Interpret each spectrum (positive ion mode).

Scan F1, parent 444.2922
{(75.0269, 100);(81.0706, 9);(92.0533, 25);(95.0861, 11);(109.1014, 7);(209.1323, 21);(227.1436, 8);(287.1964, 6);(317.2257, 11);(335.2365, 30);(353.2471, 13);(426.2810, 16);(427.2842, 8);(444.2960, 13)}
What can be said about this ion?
Ranked ion formulas (unconfirmed): C27H42NO2S+ (score 0.19, explains 79%). Fragments with one fitting formula: 109.1014 C8H13+, 95.0861 C7H11+. It comes off at 253 s.

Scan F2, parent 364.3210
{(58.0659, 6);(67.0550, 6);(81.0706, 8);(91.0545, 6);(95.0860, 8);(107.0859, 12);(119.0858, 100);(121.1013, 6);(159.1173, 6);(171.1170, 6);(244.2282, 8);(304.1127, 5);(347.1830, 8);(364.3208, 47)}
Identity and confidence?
Ranked ion formulas (unconfirmed): C23H42NO2+ (score 0.66, explains 66%). Top candidate: [M+H]+ of C23H41NO2. Under C23H42NO2+: assigned ions: 244.2282 C14H30NO2+, 171.1170 C13H15+, 159.1173 C12H15+, 121.1013 C9H13+, 119.0858 C9H11+, 107.0859 C8H11+, 95.0860 C7H11+, 91.0545 C7H7+, 81.0706 C6H9+, 67.0550 C5H7+, 58.0659 C3H8N+. It comes off at 255 s.

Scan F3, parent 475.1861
{(93.0705, 18) [C7H9+];(95.0860, 15) [C7H11+];(107.0858, 17) [C8H11+];(109.1014, 14) [C8H13+];(121.0650, 100) [C8H9O+];(121.1014, 14) [C9H13+];(144.0443, 18) [C9H6NO+];(194.0811, 26) [C10H12NO3+];(238.0710, 15) [C11H12NO5+];(295.1072, 17) [C17H15N2O3+];(311.1384, 19) [C18H19N2O3+];(337.1176, 56) [C19H17N2O4+];(355.1306, 19) [C19H19N2O5+];(475.1863, 97) [precursor]}
What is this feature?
Ion formula probably C27H27N2O6+. (p = 0.70). It comes off at 256 s.

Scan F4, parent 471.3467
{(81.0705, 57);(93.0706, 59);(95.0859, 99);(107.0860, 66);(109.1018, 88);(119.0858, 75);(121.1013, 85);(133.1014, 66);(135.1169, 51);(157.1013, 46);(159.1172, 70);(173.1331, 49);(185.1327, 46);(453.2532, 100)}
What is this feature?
Fragments with one fitting formula: 173.1331 C13H17+, 159.1172 C12H15+, 157.1013 C12H13+, 135.1169 C10H15+, 133.1014 C10H13+, 121.1013 C9H13+, 119.0858 C9H11+, 109.1018 C8H13+, 107.0860 C8H11+, 95.0859 C7H11+, 93.0706 C7H9+, 81.0705 C6H9+. It comes off at 257 s.

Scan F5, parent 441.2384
{(81.0705, 6) [C6H9+];(108.0813, 4);(121.0650, 6) [C8H9O+];(126.0913, 2);(149.0597, 100) [C9H9O2+];(150.0636, 3);(150.0915, 5) [C9H12NO+];(168.1020, 15) [C9H14NO2+];(180.1017, 7) [C10H14NO2+];(256.1329, 5) [C16H18NO2+];(275.1755, 5) [C16H23N2O2+];(293.1850, 3);(316.1544, 20) [C18H22NO4+];(441.2408, 6) [precursor]}
Best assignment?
Ion C25H33N2O5+, likely [M+H]+ of C25H32N2O5; structure open. (p = 0.75). It comes off at 259 s.

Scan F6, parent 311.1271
{(67.0549, 17) [C5H7+];(85.0654, 87) [C5H9O+];(95.0859, 14) [C7H11+];(113.0598, 45) [C6H9O2+];(125.0964, 14) [C8H13O+];(137.0598, 13) [C8H9O2+];(159.1164, 13) [C12H15+];(199.0754, 96) [C13H11O2+];(223.0750, 22) [C15H11O2+];(235.0756, 21) [C16H11O2+];(241.0852, 17);(253.0856, 60) [C16H13O3+];(293.1162, 14);(311.1276, 100) [precursor]}
What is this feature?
Ion formula probably C19H19O4+. (p = 0.62). It comes off at 262 s.

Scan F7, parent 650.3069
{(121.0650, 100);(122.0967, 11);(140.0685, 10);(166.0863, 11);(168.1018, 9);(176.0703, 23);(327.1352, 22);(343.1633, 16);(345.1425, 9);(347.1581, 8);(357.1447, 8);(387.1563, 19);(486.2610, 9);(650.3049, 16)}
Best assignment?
Ranked ion formulas (unconfirmed): C31H50NNaO10P+ (score 0.46, explains 100%); C35H44N3O9+ (score 0.11, explains 92%). Fragments with one fitting formula: 122.0967 C8H12N+, 121.0650 C8H9O+. It comes off at 263 s.

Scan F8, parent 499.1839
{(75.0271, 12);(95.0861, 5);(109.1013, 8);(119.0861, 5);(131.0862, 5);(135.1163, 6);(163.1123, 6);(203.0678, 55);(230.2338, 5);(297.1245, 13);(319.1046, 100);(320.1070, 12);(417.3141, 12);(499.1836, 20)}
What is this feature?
Fragments with one fitting formula: 163.1123 C11H15O+, 119.0861 C9H11+, 109.1013 C8H13+, 95.0861 C7H11+. It comes off at 266 s.

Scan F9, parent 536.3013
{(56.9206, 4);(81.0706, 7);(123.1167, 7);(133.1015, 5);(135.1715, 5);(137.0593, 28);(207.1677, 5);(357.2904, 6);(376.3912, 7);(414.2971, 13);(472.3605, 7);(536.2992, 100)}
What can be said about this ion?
Fragments with one fitting formula: 133.1015 C10H13+, 123.1167 C9H15+. It comes off at 278 s.

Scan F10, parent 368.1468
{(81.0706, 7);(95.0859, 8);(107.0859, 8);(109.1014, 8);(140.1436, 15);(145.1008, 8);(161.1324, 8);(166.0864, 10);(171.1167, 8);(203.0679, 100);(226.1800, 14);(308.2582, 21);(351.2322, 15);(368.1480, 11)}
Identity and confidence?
Fragments with one fitting formula: 171.1167 C13H15+, 161.1324 C12H17+, 145.1008 C11H13+, 140.1436 C9H18N+, 109.1014 C8H13+, 107.0859 C8H11+, 95.0859 C7H11+. It comes off at 286 s.

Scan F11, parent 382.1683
{(81.0704, 8) [C6H9+];(93.0702, 5) [C7H9+];(95.0862, 8) [C7H11+];(109.1016, 7) [C8H13+];(125.0967, 6) [C8H13O+];(135.1170, 5) [C10H15+];(145.1012, 6) [C11H13+];(157.1019, 6) [C12H13+];(165.0911, 100) [C10H13O2+];(166.0948, 5);(197.1328, 5) [C15H17+];(199.1479, 5) [C15H19+];(230.0853, 9) [C10H16NO3S+];(261.1484, 20) [C16H21O3+]}
Annotation?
Ion formula probably C19H28NO5S+. (p = 0.57). It comes off at 291 s.

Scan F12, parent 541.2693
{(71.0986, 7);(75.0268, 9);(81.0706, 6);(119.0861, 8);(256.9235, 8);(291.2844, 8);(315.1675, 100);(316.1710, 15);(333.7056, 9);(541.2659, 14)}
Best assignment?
Fragments with one fitting formula: 119.0861 C9H11+, 81.0706 C6H9+. It comes off at 310 s.

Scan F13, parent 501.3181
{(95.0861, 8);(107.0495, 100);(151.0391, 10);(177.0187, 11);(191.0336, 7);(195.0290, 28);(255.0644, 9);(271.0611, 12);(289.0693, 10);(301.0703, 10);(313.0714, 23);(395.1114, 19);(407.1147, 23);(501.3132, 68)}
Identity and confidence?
Ranked ion formulas (unconfirmed): C23H50O9P+ (score 0.15, explains 71%). Fragments with one fitting formula: 107.0495 C7H7O+, 95.0861 C7H11+. It comes off at 317 s.

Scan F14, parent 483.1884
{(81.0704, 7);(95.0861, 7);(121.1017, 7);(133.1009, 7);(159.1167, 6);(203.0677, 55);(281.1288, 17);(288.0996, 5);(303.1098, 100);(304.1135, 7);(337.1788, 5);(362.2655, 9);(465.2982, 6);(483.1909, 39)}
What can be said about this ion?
Fragments with one fitting formula: 159.1167 C12H15+, 133.1009 C10H13+, 121.1017 C9H13+, 95.0861 C7H11+, 81.0704 C6H9+. It comes off at 318 s.

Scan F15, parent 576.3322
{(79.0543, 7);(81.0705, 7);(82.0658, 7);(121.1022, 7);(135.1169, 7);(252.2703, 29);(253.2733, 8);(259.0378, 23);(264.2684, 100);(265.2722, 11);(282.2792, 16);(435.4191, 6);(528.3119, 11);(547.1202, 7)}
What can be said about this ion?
Fragments with one fitting formula: 135.1169 C10H15+, 82.0658 C5H8N+, 81.0705 C6H9+, 79.0543 C6H7+. It comes off at 334 s.

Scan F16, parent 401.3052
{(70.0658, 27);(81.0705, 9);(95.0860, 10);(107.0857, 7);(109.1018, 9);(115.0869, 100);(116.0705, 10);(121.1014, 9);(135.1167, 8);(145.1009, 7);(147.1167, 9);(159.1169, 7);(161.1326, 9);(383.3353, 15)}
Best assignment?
Fragments with one fitting formula: 161.1326 C12H17+, 159.1169 C12H15+, 147.1167 C11H15+, 145.1009 C11H13+, 135.1167 C10H15+, 121.1014 C9H13+, 116.0705 C5H10NO2+, 115.0869 C5H11N2O+, 109.1018 C8H13+, 107.0857 C8H11+, 95.0860 C7H11+, 81.0705 C6H9+, 70.0658 C4H8N+. Commonly read as 70.0658 (proline immonium), though other structures fit. It comes off at 337 s.

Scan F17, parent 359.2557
{(61.9865, 4);(65.9330, 4);(119.0856, 42) [C9H11+];(195.8096, 5);(240.2684, 6);(359.2553, 100) [precursor]}
What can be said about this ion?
Ion C21H36NaO3+, likely [M+Na]+ of C21H36O3; structure open. (p = 0.71). It comes off at 447 s.
Chance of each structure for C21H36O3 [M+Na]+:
Pregnanetriol, CC(O)C1(O)CCC2C3CCC4CC(O)CCC4(C)C3CCC21C, p=0.27
not listed, p=0.73

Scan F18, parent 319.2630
{(67.0549, 38) [C5H7+];(81.0704, 48) [C6H9+];(93.0704, 33) [C7H9+];(95.0859, 25) [C7H11+];(107.0859, 26) [C8H11+];(109.1016, 20) [C8H13+];(121.1013, 67) [C9H13+];(133.1014, 22) [C10H13+];(135.1172, 31) [C10H15+];(147.1167, 19) [C11H15+];(163.1485, 22) [C12H19+];(203.1783, 19);(287.2365, 21) [C20H31O+];(319.2630, 100) [precursor]}
Annotation?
A weak lead: FA 20:3;O methyl ester, C21H36O3, [M+H-H2O]+. (p = 0.72). It comes off at 447 s.

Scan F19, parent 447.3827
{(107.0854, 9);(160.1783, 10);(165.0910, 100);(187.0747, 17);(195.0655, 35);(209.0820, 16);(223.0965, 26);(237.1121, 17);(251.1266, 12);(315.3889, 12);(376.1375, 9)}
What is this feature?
Ion C29H51O3+, likely [M+H]+ of C29H50O3; structure open. It comes off at 467 s.

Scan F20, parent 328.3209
{(62.0608, 100) [C2H8NO+];(66.0032, 5);(165.8684, 6);(311.2942, 10) [C20H39O2+];(328.3206, 13) [precursor]}
What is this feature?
Tentatively NAE 18:0, CCCCCCCCCCCCCCCCCC(=O)NCCO or a related isomer (C20H41NO2, [M+H]+). (p = 0.60). It comes off at 479 s.
Chance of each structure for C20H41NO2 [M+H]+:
NAE 18:0, CCCCCCCCCCCCCCCCCC(=O)NCCO, p=0.60
not listed, p=0.40

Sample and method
Sample origin: Rattus norvegicus
Mass spectrometer: Q Exactive
Sample metadata: material: feces; strain: Sprague Dawley; method: C18 reverse phase, positive mode, Q Exactive; extract: methanol-water methanol-water (1:1); treatment: prebiotic diet (GOS and polydextrose); time: time point 2; latitude and longitude as deposited: 42.06 N, 87.67 W
Data set: ONR Primary - Stool and Plasma
Keywords: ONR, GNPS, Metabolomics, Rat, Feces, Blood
